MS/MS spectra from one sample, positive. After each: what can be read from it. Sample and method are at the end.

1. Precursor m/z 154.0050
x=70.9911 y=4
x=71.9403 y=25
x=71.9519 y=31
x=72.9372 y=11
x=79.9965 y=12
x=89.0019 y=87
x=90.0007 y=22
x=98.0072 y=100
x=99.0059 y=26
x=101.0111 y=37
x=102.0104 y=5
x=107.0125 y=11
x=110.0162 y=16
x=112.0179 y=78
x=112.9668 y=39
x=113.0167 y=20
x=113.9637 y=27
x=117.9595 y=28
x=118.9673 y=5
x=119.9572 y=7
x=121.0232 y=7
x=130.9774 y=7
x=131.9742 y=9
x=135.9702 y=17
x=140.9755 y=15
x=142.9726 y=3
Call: Reads as inorganic or metal-containing ion. This scan alone may not settle the call. RT = 12.0 min

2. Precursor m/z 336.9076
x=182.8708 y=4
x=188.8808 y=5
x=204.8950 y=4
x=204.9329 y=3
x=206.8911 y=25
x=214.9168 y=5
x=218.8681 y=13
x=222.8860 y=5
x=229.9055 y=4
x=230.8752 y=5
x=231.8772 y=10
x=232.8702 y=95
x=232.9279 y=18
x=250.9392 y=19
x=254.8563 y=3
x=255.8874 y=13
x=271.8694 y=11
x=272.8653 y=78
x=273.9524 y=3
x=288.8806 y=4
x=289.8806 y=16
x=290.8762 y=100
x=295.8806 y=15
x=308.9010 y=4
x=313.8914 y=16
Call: Reads as inorganic or metal-containing ion. RT = 12.0 min

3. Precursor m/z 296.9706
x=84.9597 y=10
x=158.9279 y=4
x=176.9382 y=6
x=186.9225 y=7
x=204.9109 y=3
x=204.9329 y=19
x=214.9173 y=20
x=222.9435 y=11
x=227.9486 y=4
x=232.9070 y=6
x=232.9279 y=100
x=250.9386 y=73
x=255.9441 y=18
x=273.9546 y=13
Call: Reads as inorganic or metal-containing ion. RT = 12.0 min

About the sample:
Source given for the study: Mammalia
Acquired on: Q Exactive
Extract: 50% methanol
Method: LC-MS/MS, Q Exactive, DDA
Material: in vitro digested food
Title: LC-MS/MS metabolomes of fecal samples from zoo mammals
